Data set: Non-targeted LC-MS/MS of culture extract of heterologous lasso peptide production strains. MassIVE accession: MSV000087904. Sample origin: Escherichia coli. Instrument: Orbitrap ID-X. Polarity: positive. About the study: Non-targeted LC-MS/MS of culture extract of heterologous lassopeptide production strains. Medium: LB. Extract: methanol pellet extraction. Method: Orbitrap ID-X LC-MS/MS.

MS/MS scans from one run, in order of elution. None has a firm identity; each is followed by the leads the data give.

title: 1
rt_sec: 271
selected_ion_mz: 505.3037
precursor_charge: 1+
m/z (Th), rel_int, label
70.065, 411, C4H8N+
86.096, 51, C5H12N+
136.076, 106, C8H10NO+
229.155, 1000, C11H21N2O3+
249.160, 87, C14H21N2O2+
$$$$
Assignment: Tentatively CCC(C)C(NC(=O)C1CCCN1C(=O)C(NC(=O)C(N)Cc1ccc(O)cc1)C(C)CC)C(=O)O or a related isomer (C26H40N4O6, [M+H]+). (p = 0.53)

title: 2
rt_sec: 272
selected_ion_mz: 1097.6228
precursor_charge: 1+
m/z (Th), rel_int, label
120.080, 73, C8H10N+
141.102, 104, C7H13N2O+
169.097, 70, C8H13N2O2+
199.107, 101, C9H15N2O3+
211.144, 43, C11H19N2O2+
217.134, 54, C13H17N2O+
227.103, 229, C10H15N2O4+
229.118, 79, C10H17N2O4+
316.166, 49, C17H22N3O3+
344.181, 545, 
439.292, 68, 
491.250, 128, 
575.318, 136, 
659.339, 1000, 
$$$$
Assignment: Best ion formula, uncertain: C49H85N12O16+. Another ion of the same compound would help confirm this. (p = 0.77)

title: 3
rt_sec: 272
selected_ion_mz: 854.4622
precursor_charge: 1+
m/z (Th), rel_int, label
155.081, 228, C7H11N2O2+
183.149, 967, C10H19N2O+
211.145, 536, C11H19N2O2+
212.103, 934, C9H14N3O3+
226.119, 358, C10H16N3O3+
230.114, 298, 
244.130, 410, 
245.133, 173, 
328.224, 577, 
337.226, 424, 
365.217, 255, 
422.242, 294, C21H28N9O+
442.257, 205, 
446.209, 324, 
472.243, 175, 
539.320, 1000, 
555.321, 205, 
594.329, 181, 
$$$$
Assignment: C38H64N9O13+; most likely C38H63N9O13 as [M+H]+. No structure assigned. A better scan would help confirm this. (p = 0.71)

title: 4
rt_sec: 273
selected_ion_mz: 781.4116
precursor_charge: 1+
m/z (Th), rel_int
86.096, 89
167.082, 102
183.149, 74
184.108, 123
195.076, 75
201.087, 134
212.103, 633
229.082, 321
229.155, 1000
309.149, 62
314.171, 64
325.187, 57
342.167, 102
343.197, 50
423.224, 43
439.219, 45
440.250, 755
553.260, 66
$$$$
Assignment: By mass alone: 167.082 C8H11N2O2+, 86.096 C5H12N+.

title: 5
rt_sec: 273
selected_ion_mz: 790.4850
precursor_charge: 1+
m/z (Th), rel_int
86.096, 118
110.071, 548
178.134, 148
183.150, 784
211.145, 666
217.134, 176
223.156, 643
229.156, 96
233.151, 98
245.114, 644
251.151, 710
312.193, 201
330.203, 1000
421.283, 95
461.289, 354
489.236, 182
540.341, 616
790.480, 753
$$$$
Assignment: By mass alone: 110.071 C5H8N3+, 86.096 C5H12N+. Possible markers: 110.071 (histidine immonium).

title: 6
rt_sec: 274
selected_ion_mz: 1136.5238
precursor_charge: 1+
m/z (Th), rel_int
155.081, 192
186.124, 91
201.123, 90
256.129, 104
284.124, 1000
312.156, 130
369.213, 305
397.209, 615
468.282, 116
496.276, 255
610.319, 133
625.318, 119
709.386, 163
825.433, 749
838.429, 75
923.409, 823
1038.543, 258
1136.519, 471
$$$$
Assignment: Precursor loses H3PO4 to 1038.543. By mass alone: 155.081 C7H11N2O2+.

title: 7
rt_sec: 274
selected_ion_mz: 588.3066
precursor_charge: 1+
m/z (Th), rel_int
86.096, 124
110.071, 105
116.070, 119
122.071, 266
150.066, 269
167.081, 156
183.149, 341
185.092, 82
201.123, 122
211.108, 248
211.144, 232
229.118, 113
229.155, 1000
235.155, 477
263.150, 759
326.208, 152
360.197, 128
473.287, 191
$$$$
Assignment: By mass alone: 122.071 C6H8N3+, 116.070 C5H10NO2+, 110.071 C5H8N3+, 86.096 C5H12N+.

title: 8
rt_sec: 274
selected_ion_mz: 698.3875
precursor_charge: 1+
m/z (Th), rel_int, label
86.098, 92, 
127.089, 107, 
155.084, 237, 
183.152, 347, 
211.148, 121, C16H19+
217.138, 166, 
229.159, 61, C16H21O+
240.175, 64, C17H22N+
245.133, 97, C19H17+
252.139, 69, 
268.171, 60, C18H22NO+
300.198, 249, C8H26N7O5+
337.229, 320, 
357.220, 91, 
365.225, 199, C28H29+
399.211, 57, 
454.275, 1000, C31H36NO2+
601.349, 47, 
$$$$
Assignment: Best ion formula, uncertain: C35H52N7O8+. (p = 0.73).
Possible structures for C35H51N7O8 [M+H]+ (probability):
- CCC(C)C(NC(=O)C1CCCN1C(=O)CNC(=O)C1CCCN1C(=O)C(Cc1ccccc1)NC(=O)C1CCCN1)C(=O)NC(C)C(=O)O (in silico), p=0.09
- CC(C)CC(NC(=O)C1CCCN1C(=O)CNC(=O)C1CCCN1C(=O)C(Cc1ccccc1)NC(=O)C1CCCN1)C(=O)NC(C)C(=O)O (in silico), p=0.05
- other, p=0.86

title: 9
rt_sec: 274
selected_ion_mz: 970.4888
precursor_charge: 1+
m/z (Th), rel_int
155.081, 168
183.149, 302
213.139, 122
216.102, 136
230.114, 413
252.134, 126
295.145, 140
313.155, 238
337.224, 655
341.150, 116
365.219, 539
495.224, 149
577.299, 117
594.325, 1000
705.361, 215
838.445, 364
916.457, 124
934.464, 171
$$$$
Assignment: Precursor loses 2 H2O to 934.464, 3 H2O to 916.457, C5H8O4 to 838.445. By mass alone: 155.081 C7H11N2O2+.

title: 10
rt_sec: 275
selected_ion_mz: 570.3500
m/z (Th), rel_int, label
86.096, 387, C5H12N+
116.071, 126, C5H10NO2+
133.061, 43, C4H9N2O3+
185.165, 79, C10H21N2O+
186.124, 60, C8H16N3O2+
213.087, 97, C9H13N2O4+
215.139, 383, C10H19N2O3+
230.114, 1000, C9H16N3O4+
231.098, 57, C9H15N2O5+
243.134, 721, C11H19N2O4+
284.125, 44, C12H18N3O5+
356.218, 292, C17H30N3O5+
427.291, 60, C21H39N4O5+
455.286, 87, C22H39N4O6+
$$$$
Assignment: C27H48N5O8+; most likely C27H47N5O8 as [M+H]+. No structure assigned. A better scan would help confirm this. (p = 0.86)

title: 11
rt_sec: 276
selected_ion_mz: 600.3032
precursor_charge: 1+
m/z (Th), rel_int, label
84.081, 251, C5H10N+
153.139, 340, C9H17N2+
181.134, 229, C10H17N2O+
209.129, 392, C11H17N2O2+
263.139, 1000, C14H19N2O3+
275.139, 43, C15H19N2O3+
338.171, 222, C16H24N3O5+
$$$$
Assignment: C30H42N5O8+; most likely C30H41N5O8 as [M+H]+. No structure assigned. (p = 0.84)

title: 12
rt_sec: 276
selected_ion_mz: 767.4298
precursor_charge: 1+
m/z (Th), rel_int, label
86.096, 78, C5H12N+
132.080, 66, C9H10N+
167.081, 114, C8H11N2O2+
183.149, 596, C10H19N2O+
184.108, 81, C8H14N3O2+
195.076, 91, C9H11N2O3+
201.139, 80, C13H17N2+
211.144, 348, C11H19N2O2+
212.103, 725, C9H14N3O3+
231.170, 104, C11H23N2O3+
245.114, 98, 
257.128, 94, C15H17N2O2+
309.156, 118, 
328.223, 801, 
377.217, 79, 
394.246, 87, 
422.240, 305, 
539.319, 1000, 
$$$$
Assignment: C35H59N8O11+; most likely C35H58N8O11 as [M+H]+. No structure assigned. A better scan would help confirm this. (p = 0.88)

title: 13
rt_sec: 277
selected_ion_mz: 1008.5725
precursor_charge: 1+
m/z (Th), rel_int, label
101.071, 71, C4H9N2O+
197.128, 90, C10H17N2O2+
226.118, 506, C10H16N3O3+
230.113, 157, C9H16N3O4+
243.135, 70, 
325.187, 129, 
339.202, 327, 
410.276, 68, 
438.271, 153, 
468.245, 456, 
539.318, 71, 
567.313, 435, 
581.329, 255, 
652.402, 182, 
680.396, 725, 
751.469, 94, 
779.464, 1000, 
1008.568, 447, precursor
$$$$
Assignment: Tentatively CCC(C)C(NC(=O)C(CCC(=O)O)NC(=O)C(CC(C)C)NC(=O)C(CCC(N)=O)NC(=O)C1CCCN1C(=O)C(N)C(C)C)C(=O)NC(C(=O)N1CCCC1C(=O)NC(CC(N)=O)C(=O)O)C(C)C or a related isomer (C46H77N11O14, [M+H]+). (p = 0.51).
Possible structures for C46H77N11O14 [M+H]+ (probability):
- CCC(C)C(NC(=O)C(CCC(=O)O)NC(=O)C(CC(C)C)NC(=O)C(CCC(N)=O)NC(=O)C1CCCN1C(=O)C(N)C(C)C)C(=O)NC(C(=O)N1CCCC1C(=O)NC(CC(N)=O)C(=O)O)C(C)C, p=0.18
- other, p=0.82

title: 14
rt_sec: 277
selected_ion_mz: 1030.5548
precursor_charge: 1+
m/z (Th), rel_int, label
375.236, 18, 
432.259, 24, 
447.221, 13, 
464.247, 28, 
561.301, 109, 
589.296, 102, 
674.384, 46, 
702.379, 19, 
773.452, 82, 
801.446, 16, 
819.457, 18, 
915.527, 37, 
916.510, 104, 
941.542, 218, 
986.566, 15, C45H77N11NaO12+ (CO2 lost)
1012.545, 19, C46H75N11NaO13+ (H2O lost)
1013.527, 293, C46H74N10NaO14+ (NH3 lost)
1030.554, 1000, precursor
$$$$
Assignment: Best ion formula, uncertain: C46H77N11NaO14+. (p = 0.69)

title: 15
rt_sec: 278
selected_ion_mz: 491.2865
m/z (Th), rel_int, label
70.065, 1000, C4H8N+
104.053, 347, 
116.071, 405, C5H10NO2+
120.081, 758, C8H10N+
136.076, 86, C8H10NO+
181.097, 152, C9H13N2O2+
201.106, 317, 
217.134, 451, C13H17N2O+
229.101, 151, C18H13+
229.155, 789, C11H21N2O3+
235.145, 63, C13H19N2O2+
245.129, 264, C14H17N2O2+
263.139, 365, C14H19N2O3+
328.166, 97, C18H22N3O3+
360.192, 94, C19H26N3O4+
376.169, 489, 
$$$$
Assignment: C25H39N4O6+; most likely C25H38N4O6 as [M+H]+. No structure assigned. (p = 0.79)

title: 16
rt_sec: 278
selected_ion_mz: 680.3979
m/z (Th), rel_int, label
84.044, 392, C4H6NO+
86.096, 257, C5H12N+
101.071, 322, C4H9N2O+
110.071, 463, C5H8N3+
115.087, 273, C5H11N2O+
120.081, 561, C8H10N+
183.150, 227, C10H19N2O+
205.119, 379, 
212.140, 277, C10H18N3O2+
226.120, 1000, 
235.120, 396, 
266.126, 424, 
278.151, 262, C14H20N3O3+
323.173, 244, 
339.204, 377, 
363.179, 286, 
427.257, 400, 
468.247, 281, 
$$$$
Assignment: C32H54N7O9+; most likely C32H53N7O9 as [M+H]+. No structure assigned. A better scan would help confirm this. (p = 0.89)

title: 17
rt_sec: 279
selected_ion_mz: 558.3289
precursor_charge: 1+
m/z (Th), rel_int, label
98.060, 80, C5H8NO+
126.055, 49, C6H8NO2+
171.149, 60, C9H19N2O+
263.139, 448, C14H19N2O3+
264.142, 603, 
265.145, 374, C16H17N4+
360.191, 343, C19H26N3O4+
361.194, 847, C14H27N5O6+•
362.197, 1000, C20H28NO5+
$$$$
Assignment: Tentatively CC(C)C(N)C(=O)NC(C(=O)N1CCCC1C(=O)N1CCCC1C(=O)NC(Cc1ccccc1)C(=O)O)C(C)C or a related isomer (C29H43N5O6, [M+H]+). Likely class: Polypeptides. (p = 0.64).
Possible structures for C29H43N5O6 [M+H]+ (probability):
- CC(C)C(N)C(=O)NC(C(=O)N1CCCC1C(=O)N1CCCC1C(=O)NC(Cc1ccccc1)C(=O)O)C(C)C, p=0.64
- other, p=0.36

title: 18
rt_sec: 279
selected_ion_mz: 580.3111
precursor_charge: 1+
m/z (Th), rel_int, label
138.052, 42, C5H9NNaO2+
235.105, 58, C10H16N2NaO3+
239.136, 41, C10H20N2NaO3+
336.189, 267, C15H27N3NaO4+
382.174, 74, C19H25N3NaO4+
433.242, 1000, C20H34N4NaO5+
580.310, 820, precursor
$$$$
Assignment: [M+Na]+ of C29H43N5O6; probably CC(C)C(N)C(=O)NC(C(=O)N1CCCC1C(=O)N1CCCC1C(=O)NC(Cc1ccccc1)C(=O)O)C(C)C or a near isomer. (p = 0.78).
Possible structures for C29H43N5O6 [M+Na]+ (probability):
- CC(C)C(N)C(=O)NC(C(=O)N1CCCC1C(=O)N1CCCC1C(=O)NC(Cc1ccccc1)C(=O)O)C(C)C, p=0.78
- other, p=0.22

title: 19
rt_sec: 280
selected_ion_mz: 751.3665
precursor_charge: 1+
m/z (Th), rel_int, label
120.081, 103, C8H10N+
136.076, 243, C8H10NO+
166.086, 293, C9H12NO2+
169.134, 429, C9H17N2O+
197.129, 274, C10H17N2O2+
209.092, 111, C10H13N2O3+
233.129, 412, C13H17N2O2+
261.124, 386, C14H17N2O3+
263.139, 696, C14H19N2O3+
326.171, 468, C15H24N3O5+
342.181, 189, C19H24N3O3+
343.198, 88, C15H27N4O5+
360.192, 207, C19H26N3O4+
374.172, 80, C19H24N3O5+
392.183, 88, 
461.240, 179, C23H33N4O6+
489.234, 1000, C24H33N4O7+
751.364, 634, precursor
$$$$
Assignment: Tentatively CC(C)C(NC(=O)C1CCCN1C(=O)C(N)Cc1ccc(O)cc1)C(=O)NC(CCC(=O)O)C(=O)N1CCCC1C(=O)NC(Cc1ccccc1)C(=O)O or a related isomer (C38H50N6O10, [M+H]+). (p = 0.68).
Possible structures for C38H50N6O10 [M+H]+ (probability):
- CC(C)C(NC(=O)C1CCCN1C(=O)C(N)Cc1ccc(O)cc1)C(=O)NC(CCC(=O)O)C(=O)N1CCCC1C(=O)NC(Cc1ccccc1)C(=O)O, p=0.68
- other, p=0.32

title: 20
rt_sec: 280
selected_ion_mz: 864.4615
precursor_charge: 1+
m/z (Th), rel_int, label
96.080, 159, C6H10N+
146.096, 393, C10H12N+
155.081, 82, C7H11N2O2+
183.149, 146, C10H19N2O+
230.114, 290, C9H16N3O4+
243.149, 1000, C15H19N2O+
271.144, 480, C16H19N2O2+
337.224, 243, C17H29N4O3+
365.218, 177, 
425.219, 172, 
510.307, 139, 
538.301, 122, 
577.298, 97, 
594.324, 260, C27H44N7O8+
607.360, 161, 
635.355, 510, 
847.432, 82, C43H59N8O10+ (NH3 lost)
864.459, 789, precursor
$$$$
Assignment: Best ion formula, uncertain: C43H62N9O10+. (p = 0.71)

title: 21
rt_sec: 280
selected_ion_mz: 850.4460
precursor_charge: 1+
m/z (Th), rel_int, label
132.081, 422, C9H10N+
167.081, 129, C8H11N2O2+
183.149, 102, C10H19N2O+
201.139, 885, C13H17N2+
229.134, 392, C14H17N2O+
230.114, 446, 
236.140, 58, C12H18N3O2+
257.129, 1000, C15H17N2O2+
264.135, 68, C13H18N3O3+
349.224, 357, C18H29N4O3+
377.219, 156, 
411.203, 543, 
496.292, 71, 
508.256, 65, 
524.287, 55, 
593.345, 412, 
621.339, 638, 
850.443, 709, precursor
$$$$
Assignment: Best ion formula, uncertain: C42H60N9O10+. (p = 0.59)

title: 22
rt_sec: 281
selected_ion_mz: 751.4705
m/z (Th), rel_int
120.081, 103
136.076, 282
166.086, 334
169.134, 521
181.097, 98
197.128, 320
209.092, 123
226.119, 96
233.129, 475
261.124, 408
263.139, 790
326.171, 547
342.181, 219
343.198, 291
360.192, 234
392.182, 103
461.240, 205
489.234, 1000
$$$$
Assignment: By mass alone: 169.134 C9H17N2O+, 136.076 C8H10NO+, 120.081 C8H10N+. Possible markers: 136.076 (tyrosine immonium).

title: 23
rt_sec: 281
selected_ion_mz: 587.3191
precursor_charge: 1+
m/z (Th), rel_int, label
104.053, 76, 
127.087, 80, C6H11N2O+
155.081, 46, C7H11N2O2+
157.097, 40, C7H13N2O2+
167.082, 149, C8H11N2O2+
183.149, 154, C10H19N2O+
184.153, 62, 
185.092, 88, C8H13N2O3+
201.124, 97, C9H17N2O3+
211.108, 305, C10H15N2O3+
211.144, 57, C11H19N2O2+
229.119, 125, 
229.155, 1000, C11H21N2O3+
286.176, 193, C13H24N3O4+
287.179, 152, C22H23+
342.148, 68, 
344.182, 43, C15H26N3O6+
360.195, 93, C24H26NO2+
$$$$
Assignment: C29H43N6O7+; most likely C29H42N6O7 as [M+H]+. No structure assigned. Likely class: Polypeptides. A better scan would help confirm this. (p = 0.93).
Possible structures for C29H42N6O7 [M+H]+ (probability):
- CC(C)CC(NC(=O)C1CCCN1C(=O)C(Cc1ccccc1)NC(=O)C1CCCN1C(=O)CN)C(=O)NCC(=O)O (in silico), p=0.11
- CCC(C)C(NC(=O)C1CCCN1C(=O)C(Cc1ccccc1)NC(=O)C1CCCN1C(=O)CN)C(=O)NCC(=O)O (in silico), p=0.05
- other, p=0.84

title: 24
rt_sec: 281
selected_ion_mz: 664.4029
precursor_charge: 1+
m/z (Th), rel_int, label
130.050, 44, C5H8NO3+
147.076, 145, C5H11N2O3+
169.134, 117, C9H17N2O+
169.170, 63, C10H21N2+
197.165, 213, C11H21N2O+
225.160, 204, C12H21N2O2+
244.129, 1000, 
322.213, 113, C17H28N3O3+
393.286, 56, 
421.282, 66, C22H37N4O4+
440.251, 46, C20H34N5O6+
$$$$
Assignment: C32H54N7O8+; most likely C32H53N7O8 as [M+H]+. No structure assigned. Likely class: Carboxylic acids and derivatives. (p = 0.80)

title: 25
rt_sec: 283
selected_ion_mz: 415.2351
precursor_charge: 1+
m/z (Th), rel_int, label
70.065, 1000, C4H8N+
86.096, 141, C5H12N+
116.070, 95, C5H10NO2+
183.149, 117, C10H19N2O+
188.071, 144, C11H10NO2+
205.097, 71, C11H13N2O2+
211.145, 60, C11H19N2O2+
302.151, 373, 
$$$$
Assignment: Tentatively CCC(C)C(N)C(=O)N1CCCC1C(=O)NC(Cc1c[nH]c2ccccc12)C(=O)O or a related isomer (C22H30N4O4, [M+H]+). Likely class: Carboxylic acids and derivatives. (p = 0.52).
Possible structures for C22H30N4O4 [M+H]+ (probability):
- CC(C)CC(N)C(=O)N1CCCC1C(=O)NC(Cc1c[nH]c2ccccc12)C(=O)O, p=0.17
- CCC(C)C(N)C(=O)N1CCCC1C(=O)NC(Cc1c[nH]c2ccccc12)C(=O)O, p=0.06
- other, p=0.77
